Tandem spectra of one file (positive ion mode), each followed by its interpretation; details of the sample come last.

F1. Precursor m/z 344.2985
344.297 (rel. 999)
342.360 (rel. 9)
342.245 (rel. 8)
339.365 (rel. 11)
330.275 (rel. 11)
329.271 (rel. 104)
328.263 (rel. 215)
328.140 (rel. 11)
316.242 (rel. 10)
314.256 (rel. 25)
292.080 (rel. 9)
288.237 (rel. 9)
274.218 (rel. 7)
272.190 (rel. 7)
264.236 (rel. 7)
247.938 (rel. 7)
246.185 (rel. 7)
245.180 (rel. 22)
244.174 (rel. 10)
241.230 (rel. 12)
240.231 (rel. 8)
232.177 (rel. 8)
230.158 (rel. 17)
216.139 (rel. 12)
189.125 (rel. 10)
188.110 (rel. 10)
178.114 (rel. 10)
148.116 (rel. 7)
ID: Best ion formula, uncertain: C23H38NO+. Confidence 0.78. RT = 444 s.
Annotated peaks: 344.297: C23H38NO+ (precursor); 328.263: C22H34NO+ loss of CH4; 216.139: C14H18NO+

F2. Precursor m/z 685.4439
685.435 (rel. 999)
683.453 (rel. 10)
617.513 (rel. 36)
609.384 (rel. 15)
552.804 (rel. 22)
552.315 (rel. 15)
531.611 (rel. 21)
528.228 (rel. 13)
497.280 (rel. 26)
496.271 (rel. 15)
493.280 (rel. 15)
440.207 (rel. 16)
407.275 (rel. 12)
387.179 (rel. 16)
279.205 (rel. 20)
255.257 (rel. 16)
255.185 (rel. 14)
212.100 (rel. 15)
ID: Best ion formula, uncertain: C42H63NaO4P+. This ion alone may not settle the call. RT = 448 s

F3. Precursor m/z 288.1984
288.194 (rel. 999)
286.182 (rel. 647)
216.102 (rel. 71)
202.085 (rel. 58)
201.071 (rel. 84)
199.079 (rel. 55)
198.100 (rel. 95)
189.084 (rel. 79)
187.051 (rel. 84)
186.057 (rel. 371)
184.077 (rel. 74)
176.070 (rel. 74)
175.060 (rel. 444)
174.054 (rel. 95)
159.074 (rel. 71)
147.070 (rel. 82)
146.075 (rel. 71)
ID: Reads as calcium adduct ion (CaC17H30N+). Confidence 0.56. RT = 515 s

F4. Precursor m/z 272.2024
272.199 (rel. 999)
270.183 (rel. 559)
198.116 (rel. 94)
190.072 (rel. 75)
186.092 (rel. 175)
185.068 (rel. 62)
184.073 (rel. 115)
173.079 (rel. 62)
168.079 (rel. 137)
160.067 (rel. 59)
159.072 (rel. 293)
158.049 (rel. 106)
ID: C18H26NO+; most likely C18H25NO as [M+H]+. No structure assigned. RT = 484 s

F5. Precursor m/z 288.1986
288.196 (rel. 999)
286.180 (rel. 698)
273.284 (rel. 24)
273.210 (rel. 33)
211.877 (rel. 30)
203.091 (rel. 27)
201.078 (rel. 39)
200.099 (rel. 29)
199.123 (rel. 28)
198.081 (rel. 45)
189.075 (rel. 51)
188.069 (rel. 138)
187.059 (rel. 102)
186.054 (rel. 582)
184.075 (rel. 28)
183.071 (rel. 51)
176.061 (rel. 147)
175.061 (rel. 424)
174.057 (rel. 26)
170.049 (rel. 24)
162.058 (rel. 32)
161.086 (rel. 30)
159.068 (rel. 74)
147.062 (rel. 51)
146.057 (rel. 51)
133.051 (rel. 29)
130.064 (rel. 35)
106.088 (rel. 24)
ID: The ion is C18H26NO2+. RT = 424 s

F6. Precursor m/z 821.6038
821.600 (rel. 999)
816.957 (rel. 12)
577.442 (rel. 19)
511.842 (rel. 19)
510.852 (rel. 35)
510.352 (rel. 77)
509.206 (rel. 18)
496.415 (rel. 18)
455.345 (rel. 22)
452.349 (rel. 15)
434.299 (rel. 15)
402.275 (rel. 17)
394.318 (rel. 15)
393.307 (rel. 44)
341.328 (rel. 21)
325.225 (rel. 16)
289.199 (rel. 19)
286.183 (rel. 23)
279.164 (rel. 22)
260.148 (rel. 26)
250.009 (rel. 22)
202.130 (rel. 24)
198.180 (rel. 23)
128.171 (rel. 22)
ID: Best ion formula, uncertain: C48H86O8P+. A better scan would help confirm this. RT = 428 s

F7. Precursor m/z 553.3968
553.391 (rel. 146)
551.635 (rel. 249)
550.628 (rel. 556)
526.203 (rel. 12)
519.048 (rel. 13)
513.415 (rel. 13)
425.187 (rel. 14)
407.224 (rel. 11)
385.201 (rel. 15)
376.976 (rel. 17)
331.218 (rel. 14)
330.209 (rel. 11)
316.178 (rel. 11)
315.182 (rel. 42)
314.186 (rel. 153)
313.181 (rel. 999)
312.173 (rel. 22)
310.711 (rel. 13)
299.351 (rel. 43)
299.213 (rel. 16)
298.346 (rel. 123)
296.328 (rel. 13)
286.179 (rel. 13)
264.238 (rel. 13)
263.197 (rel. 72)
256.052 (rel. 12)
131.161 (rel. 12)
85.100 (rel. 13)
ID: Best ion formula, uncertain: C30H58NaO5S+. A better scan would help confirm this. RT = 465 s

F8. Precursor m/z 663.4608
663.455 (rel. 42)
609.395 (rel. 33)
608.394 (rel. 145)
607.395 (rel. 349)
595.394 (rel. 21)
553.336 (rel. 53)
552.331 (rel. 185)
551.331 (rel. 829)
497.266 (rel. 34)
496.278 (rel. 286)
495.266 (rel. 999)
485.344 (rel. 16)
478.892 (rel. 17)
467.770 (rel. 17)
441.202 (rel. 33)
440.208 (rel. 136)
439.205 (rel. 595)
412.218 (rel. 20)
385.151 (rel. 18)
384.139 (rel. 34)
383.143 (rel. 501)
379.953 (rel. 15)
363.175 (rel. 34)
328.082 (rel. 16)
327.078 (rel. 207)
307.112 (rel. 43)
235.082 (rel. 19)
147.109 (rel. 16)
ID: Tentatively Tris(2,4-di-tert-butylphenyl)phosphate, CC(C)(C)c1ccc(OP(=O)(Oc2ccc(C(C)(C)C)cc2C(C)(C)C)Oc2ccc(C(C)(C)C)cc2C(C)(C)C)c(C(C)(C)C)c1 or a related isomer (C42H63O4P, [M+H]+). A better scan would help confirm this. Confidence 0.62. RT = 453 s.
Annotated peaks: 663.455: C42H64O4P+ (precursor); 607.395: C38H56O4P+ loss of C4H8; 551.331: C34H48O4P+; 495.266: C30H40O4P+; 439.205: C26H32O4P+; 383.143: C22H24O4P+
Candidates for C42H63O4P [M+H]+, with the chance of each: Tris(2,4-di-tert-butylphenyl)phosphate, CC(C)(C)c1ccc(OP(=O)(Oc2ccc(C(C)(C)C)cc2C(C)(C)C)Oc2ccc(C(C)(C)C)cc2C(C)(C)C)c(C(C)(C)C)c1 23%; tris(2,5-ditert-butylphenyl) phosphate, CC(C)(C)c1ccc(C(C)(C)C)c(OP(=O)(Oc2cc(C(C)(C)C)ccc2C(C)(C)C)Oc2cc(C(C)(C)C)ccc2C(C)(C)C)c1 3%; tris(2,6-ditert-butylphenyl) phosphate, CC(C)(C)c1cccc(C(C)(C)C)c1OP(=O)(Oc1c(C(C)(C)C)cccc1C(C)(C)C)Oc1c(C(C)(C)C)cccc1C(C)(C)C 3%; none of these 71%

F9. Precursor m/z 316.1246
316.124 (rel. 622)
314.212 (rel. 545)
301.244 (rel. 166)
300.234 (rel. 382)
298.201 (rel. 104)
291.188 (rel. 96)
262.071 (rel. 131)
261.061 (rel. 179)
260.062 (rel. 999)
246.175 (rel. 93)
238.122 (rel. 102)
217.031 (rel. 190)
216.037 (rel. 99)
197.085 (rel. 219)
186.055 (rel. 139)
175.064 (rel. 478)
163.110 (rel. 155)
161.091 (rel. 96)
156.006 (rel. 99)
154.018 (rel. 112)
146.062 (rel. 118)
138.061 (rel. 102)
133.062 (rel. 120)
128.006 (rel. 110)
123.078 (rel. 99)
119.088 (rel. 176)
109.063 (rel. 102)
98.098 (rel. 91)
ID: Best ion formula, uncertain: C17H19ClN3O+. A better scan would help confirm this. RT = 420 s

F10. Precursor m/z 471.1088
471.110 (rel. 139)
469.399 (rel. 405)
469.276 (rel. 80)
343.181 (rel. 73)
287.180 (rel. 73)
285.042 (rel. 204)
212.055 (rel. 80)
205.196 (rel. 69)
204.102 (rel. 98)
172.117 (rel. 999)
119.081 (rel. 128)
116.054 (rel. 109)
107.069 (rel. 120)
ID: Best ion formula, uncertain: C26H16N4NaO4+. This ion alone may not settle the call. RT = 494 s

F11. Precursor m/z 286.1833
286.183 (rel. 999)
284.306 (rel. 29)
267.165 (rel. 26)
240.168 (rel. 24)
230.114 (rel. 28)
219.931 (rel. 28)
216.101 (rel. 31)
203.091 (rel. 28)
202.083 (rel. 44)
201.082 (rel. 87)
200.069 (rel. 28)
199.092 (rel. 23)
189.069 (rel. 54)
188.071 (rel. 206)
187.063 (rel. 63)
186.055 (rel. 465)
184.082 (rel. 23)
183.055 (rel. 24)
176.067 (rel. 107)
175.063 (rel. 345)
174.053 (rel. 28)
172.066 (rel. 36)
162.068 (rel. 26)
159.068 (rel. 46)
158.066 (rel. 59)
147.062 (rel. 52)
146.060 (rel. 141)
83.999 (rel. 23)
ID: Reads as calcium adduct ion (CaC15H29NNa+). Confidence 0.79. RT = 430 s

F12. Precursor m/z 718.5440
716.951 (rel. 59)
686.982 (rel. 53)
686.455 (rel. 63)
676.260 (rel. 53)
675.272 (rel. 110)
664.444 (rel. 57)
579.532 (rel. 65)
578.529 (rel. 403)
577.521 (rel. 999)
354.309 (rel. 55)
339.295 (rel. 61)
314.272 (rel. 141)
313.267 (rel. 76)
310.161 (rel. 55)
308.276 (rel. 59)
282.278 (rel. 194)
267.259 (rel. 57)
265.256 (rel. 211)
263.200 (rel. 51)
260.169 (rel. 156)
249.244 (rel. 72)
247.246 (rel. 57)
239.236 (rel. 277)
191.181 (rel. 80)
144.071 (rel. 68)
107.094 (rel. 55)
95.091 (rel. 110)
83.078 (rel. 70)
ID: C39H77NO8P+; most likely C39H76NO8P as [M+H]+. No structure assigned. Class: Glycerophospholipids. Confidence 0.82. RT = 405 s.
Annotated peaks: 578.529: C33H73NO4P+; 577.521: C37H69O4+; 282.278: C18H36NO+; 263.200: C17H27O2+; 239.236: C16H31O+; 191.181: C14H23+

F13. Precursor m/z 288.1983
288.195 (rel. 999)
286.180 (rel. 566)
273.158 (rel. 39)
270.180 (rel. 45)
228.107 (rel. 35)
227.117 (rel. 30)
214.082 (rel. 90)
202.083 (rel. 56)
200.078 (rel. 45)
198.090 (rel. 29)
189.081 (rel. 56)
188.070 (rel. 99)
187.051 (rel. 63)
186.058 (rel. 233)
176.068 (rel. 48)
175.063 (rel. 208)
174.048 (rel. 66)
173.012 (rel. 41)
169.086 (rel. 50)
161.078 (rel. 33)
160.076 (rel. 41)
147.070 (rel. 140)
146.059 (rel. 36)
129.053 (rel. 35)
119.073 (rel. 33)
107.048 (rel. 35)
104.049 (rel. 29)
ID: The ion is C18H26NO2+. RT = 478 s

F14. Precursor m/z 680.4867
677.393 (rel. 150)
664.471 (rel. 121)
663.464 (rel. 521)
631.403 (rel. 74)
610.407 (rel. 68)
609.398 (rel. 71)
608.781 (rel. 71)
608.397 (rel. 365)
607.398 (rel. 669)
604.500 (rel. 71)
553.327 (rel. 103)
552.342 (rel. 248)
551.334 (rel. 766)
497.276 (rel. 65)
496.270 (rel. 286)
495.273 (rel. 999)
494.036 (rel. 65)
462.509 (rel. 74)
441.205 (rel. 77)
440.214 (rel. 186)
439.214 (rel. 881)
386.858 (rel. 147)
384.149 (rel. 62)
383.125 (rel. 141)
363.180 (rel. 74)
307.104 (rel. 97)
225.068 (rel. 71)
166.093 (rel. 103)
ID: Best ion formula, uncertain: C42H67NO4P+. A better scan would help confirm this. RT = 451 s

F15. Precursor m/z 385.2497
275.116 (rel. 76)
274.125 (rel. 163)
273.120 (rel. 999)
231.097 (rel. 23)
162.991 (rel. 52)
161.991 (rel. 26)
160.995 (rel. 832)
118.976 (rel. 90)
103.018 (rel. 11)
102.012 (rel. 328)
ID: C19H37N4S2+; most likely C19H36N4S2 as [M+H]+. No structure assigned. Confidence 0.71. RT = 436 s.
Annotated peaks: 273.120: C11H21N4S2+
Candidates for C19H36N4S2 [M+H]+, with the chance of each: 6-(dioctylamino)-1H-1,3,5-triazine-2,4-dithione, CCCCCCCCN(CCCCCCCC)c1nc(=S)[nH]c(=S)[nH]1 10%; 6-[bis(2-ethylhexyl)amino]-1H-1,3,5-triazine-2,4-dithione, CCCCC(CC)CN(CC(CC)CCCC)c1nc(=S)[nH]c(=S)[nH]1 6%; none of these 84%

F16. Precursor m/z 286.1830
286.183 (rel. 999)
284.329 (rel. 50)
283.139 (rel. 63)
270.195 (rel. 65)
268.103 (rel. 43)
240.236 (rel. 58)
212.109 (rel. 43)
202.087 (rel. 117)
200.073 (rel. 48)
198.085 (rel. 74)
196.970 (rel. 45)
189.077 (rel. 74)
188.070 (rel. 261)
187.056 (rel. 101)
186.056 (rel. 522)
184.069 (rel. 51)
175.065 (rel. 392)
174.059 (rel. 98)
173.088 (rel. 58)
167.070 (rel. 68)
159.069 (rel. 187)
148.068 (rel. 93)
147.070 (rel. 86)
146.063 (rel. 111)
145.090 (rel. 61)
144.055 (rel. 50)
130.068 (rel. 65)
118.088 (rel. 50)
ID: Best ion formula, uncertain: C18H24NO2+. RT = 508 s

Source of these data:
Organism or sample type: Pseudomonas aeruginosa
Acquired on: microTOF LC
This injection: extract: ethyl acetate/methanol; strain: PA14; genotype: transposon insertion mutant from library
Data set: P aeruginosa PA14 transposon library ethyl acetate/methanol extractions
